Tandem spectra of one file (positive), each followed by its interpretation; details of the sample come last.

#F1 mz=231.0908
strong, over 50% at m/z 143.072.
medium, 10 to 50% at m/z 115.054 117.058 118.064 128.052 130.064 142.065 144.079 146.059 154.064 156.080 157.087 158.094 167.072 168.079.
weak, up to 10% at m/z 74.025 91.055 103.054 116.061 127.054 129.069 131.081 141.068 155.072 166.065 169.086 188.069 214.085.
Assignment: Small ions: 127.054 C10H7+, 115.054 C9H7+, 91.055 C7H7+, 74.025 C2H4NO2+. Formula: undetermined. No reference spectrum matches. Eluted at 325 s.

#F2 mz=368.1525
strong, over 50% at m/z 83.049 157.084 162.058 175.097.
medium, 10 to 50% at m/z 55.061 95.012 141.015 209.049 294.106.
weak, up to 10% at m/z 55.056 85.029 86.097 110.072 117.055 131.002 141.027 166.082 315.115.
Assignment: Small ions: 117.055 C5H9O3+, 85.029 C4H5O2+. Formula: undetermined. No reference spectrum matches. Eluted at 325 s.

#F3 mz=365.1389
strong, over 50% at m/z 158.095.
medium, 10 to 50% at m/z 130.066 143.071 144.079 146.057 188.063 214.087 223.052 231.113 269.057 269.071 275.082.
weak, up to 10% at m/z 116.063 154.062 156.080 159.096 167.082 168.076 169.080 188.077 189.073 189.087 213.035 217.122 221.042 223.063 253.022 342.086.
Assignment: Small ions: 168.076 C7H10N3O2+, 143.071 C7H11O3+, 130.066 C9H8N+. Commonly read as 130.066 (indole methylene), though other structures fit. Formula: undetermined. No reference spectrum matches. Eluted at 327 s.

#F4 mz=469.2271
strong, over 50% at m/z 86.098 [C5H12N+] 181.096 209.091 [C10H13N2O3+] 261.139 [C18H17N2+].
medium, 10 to 50% at m/z 70.067 84.046 129.059 130.053 [C8H6N2+•] 130.079 148.059 210.067 [C12H8N3O+] 212.104 [C9H14N3O3+] 240.122 [C12H18NO4+] 294.192 [C13H28NO6+] 371.161 [C20H23N2O5+ (loss of CH10N2O3)] 469.222.
weak, up to 10% at m/z 129.101 294.175.
Assignment: C21H33N4O8+; most likely C21H32N4O8 as [M+H]+. No structure assigned. Likely class: Polypeptides. Eluted at 319 s.
Ranked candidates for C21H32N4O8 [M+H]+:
- CC(C)CC(NC(=O)C1CCCN1C(=O)C1CCC(=O)N1)C(=O)NC(CCC(=O)O)C(=O)O (in silico) 0.08
- CCC(C)C(NC(=O)C1CCCN1C(=O)C1CCC(=O)N1)C(=O)NC(CCC(=O)O)C(=O)O (in silico) 0.03
- none of these 0.89

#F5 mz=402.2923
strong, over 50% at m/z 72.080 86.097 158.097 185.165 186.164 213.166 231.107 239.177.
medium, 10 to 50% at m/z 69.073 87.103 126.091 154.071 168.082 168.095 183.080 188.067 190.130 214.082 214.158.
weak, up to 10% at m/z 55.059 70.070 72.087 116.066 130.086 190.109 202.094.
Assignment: Small ions: 158.097 C11H12N+, 86.097 C5H12N+. Commonly read as 86.097 (leucine or isoleucine immonium), though other structures fit. Formula: undetermined. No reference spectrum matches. Eluted at 332 s.

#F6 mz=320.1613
strong, over 50% at m/z 86.098 [C5H12N+] 143.117 [C7H15N2O+].
medium, 10 to 50% at m/z 56.056 69.072 75.056 [C2H7N2O+] 120.082 133.028 [C8H5O2+] 150.060 169.083 171.104 [C12H13N+•] 278.027.
weak, up to 10% at m/z 70.029 [C3H4NO+] 70.069 87.053 128.106 146.094 155.074 156.038 203.123 [C9H19N2OS+] 256.105 256.140.
Assignment: C13H26N3O4S+; most likely C13H25N3O4S as [M+H]+. No structure assigned. A better scan would help confirm this. Eluted at 324 s.
Ranked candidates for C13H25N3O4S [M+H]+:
- Gly-Ile-Met, CCC(C)C(NC(=O)CN)C(=O)NC(CCSC)C(=O)O 0.13
- none of these 0.87

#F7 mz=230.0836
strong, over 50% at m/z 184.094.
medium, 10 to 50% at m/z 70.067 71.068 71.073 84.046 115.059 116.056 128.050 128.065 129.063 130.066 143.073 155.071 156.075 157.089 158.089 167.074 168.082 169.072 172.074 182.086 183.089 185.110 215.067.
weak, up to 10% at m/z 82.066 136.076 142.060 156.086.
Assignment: Best ion formula, uncertain: C10H16NO3S+. Another ion of the same compound would help confirm this. Much of the strong signal is not assigned to this ion. Eluted at 331 s.

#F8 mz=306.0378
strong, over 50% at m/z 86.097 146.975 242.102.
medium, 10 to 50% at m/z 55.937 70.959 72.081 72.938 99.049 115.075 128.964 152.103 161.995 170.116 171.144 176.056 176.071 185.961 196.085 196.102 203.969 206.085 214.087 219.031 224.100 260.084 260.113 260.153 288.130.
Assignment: Small ions: 86.097 C5H12N+, 72.081 C4H10N+. Commonly read as 86.097 (leucine or isoleucine immonium), though other structures fit. Formula: undetermined. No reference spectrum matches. Eluted at 322 s.

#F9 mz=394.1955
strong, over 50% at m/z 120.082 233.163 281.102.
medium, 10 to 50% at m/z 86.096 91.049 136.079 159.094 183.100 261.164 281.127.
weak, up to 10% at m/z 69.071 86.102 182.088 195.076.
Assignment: Small ions: 120.082 C8H10N+, 86.096 C5H12N+. Commonly read as 120.082 (phenylalanine immonium), 86.096 (leucine or isoleucine immonium), though other structures fit. Formula: undetermined. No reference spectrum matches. Eluted at 328 s.

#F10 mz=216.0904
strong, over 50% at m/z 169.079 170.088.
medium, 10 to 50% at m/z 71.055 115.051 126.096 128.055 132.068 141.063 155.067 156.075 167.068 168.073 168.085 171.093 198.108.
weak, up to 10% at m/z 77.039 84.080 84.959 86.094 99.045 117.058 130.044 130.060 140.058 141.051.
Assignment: Small ions: 84.080 C5H10N+. Formula: undetermined. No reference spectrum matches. Eluted at 332 s.

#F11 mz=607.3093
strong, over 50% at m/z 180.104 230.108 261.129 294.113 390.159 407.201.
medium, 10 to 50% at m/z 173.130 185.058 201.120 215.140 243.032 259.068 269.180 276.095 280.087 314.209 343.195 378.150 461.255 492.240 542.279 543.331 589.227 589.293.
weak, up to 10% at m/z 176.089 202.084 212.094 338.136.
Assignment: Losses from the precursor: C6H10O4 to 461.255. Formula: undetermined. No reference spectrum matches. Eluted at 320 s.

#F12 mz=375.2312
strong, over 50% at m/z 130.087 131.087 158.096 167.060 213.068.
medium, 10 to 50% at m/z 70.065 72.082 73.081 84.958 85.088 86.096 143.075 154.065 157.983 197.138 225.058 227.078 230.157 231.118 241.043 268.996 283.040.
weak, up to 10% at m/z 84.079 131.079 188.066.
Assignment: Small ions: 158.096 C11H12N+, 130.087 C6H12NO2+, 86.096 C5H12N+, 70.065 C4H8N+. Commonly read as 86.096 (leucine or isoleucine immonium), 70.065 (proline immonium), though other structures fit. Formula: undetermined. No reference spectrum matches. Eluted at 327 s.

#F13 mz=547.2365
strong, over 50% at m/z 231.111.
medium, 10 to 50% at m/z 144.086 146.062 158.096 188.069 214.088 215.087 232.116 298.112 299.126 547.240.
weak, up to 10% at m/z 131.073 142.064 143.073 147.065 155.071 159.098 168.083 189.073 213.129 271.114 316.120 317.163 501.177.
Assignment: C29H32N5O6+; most likely C29H31N5O6 as [M+H]+. No structure assigned. Likely class: Carboxylic acids and derivatives. What was isolated is the M+1 isotope of that ion. Eluted at 332 s.

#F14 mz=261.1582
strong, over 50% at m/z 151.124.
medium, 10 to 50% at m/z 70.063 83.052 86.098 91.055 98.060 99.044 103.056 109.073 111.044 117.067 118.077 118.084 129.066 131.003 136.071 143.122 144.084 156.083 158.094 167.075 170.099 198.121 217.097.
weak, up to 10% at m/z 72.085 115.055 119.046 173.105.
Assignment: Small ions: 151.124 C9H15N2+, 115.055 C9H7+, 91.055 C7H7+, 86.098 C5H12N+. Commonly read as 86.098 (leucine or isoleucine immonium), though other structures fit. Formula: undetermined. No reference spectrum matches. Eluted at 318 s.

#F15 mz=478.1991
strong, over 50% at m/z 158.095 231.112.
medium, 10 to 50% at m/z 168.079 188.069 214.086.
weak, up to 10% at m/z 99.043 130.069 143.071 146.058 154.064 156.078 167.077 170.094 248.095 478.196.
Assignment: Small ions: 143.071 C7H11O3+. Candidate ion formulas, none certain: C17H33N3NaO11+ (score 0.28, explains 91%). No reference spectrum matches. Eluted at 332 s.

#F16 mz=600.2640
strong, over 50% at m/z 217.119 [C9H17N2O4+].
medium, 10 to 50% at m/z 70.069 136.075 [C6H8N4+•] 146.063 374.167 380.163 481.195 582.258 [C29H36N5O8+ (loss of H2O)].
weak, up to 10% at m/z 70.064 119.049 [C8H7O+] 193.092 233.130 [C13H17N2O2+] 261.122 380.198 508.156.
Assignment: Likely Gluten exorphin A5, CC(O)C(NC(=O)C1CCCN1C(=O)C(Cc1ccc(O)cc1)NC(=O)C(Cc1ccc(O)cc1)NC(=O)CN)C(=O)O or a close isomer (C29H37N5O9, [M+H]+). Eluted at 318 s.
Ranked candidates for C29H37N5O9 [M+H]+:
- Gluten exorphin A5, CC(O)C(NC(=O)C1CCCN1C(=O)C(Cc1ccc(O)cc1)NC(=O)C(Cc1ccc(O)cc1)NC(=O)CN)C(=O)O 0.72
- none of these 0.28

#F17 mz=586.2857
strong, over 50% at m/z 231.112.
medium, 10 to 50% at m/z 130.084 148.097 [C6H14NO3+] 158.097 [C11H12N+] 188.071 [C11H10NO2+] 214.086 [C13H12NO2+] 232.113 356.179 [C11H26N5O8+] 356.196 [C20H26N3O3+].
weak, up to 10% at m/z 130.068 168.073 168.086 [C5H14NO5+] 250.097 338.169 481.118.
Assignment: Best ion formula, uncertain: C29H40N5O8+. Eluted at 332 s.

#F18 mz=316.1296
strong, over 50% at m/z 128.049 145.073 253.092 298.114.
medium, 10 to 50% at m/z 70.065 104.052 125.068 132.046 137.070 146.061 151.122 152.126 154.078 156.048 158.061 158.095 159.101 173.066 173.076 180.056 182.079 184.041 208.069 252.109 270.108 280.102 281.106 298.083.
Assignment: C16H18N3O4+; most likely C16H17N3O4 as [M+H]+. No structure assigned. Eluted at 332 s.

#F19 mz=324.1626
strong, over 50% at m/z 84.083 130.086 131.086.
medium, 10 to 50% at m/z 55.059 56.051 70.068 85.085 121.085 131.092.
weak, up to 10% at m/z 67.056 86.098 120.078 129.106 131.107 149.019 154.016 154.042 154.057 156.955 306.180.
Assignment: Losses from the precursor: C8H13NO5 to 121.085. Small ions: 131.086 C10H11+, 121.085 C5H13O3+. Formula: undetermined. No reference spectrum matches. Eluted at 325 s.

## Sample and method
Source given for the study: vinegar
Acquired on: Agilent 5977B,  TripleTOF5600
Sample metadata: material: commercial vinegar
Data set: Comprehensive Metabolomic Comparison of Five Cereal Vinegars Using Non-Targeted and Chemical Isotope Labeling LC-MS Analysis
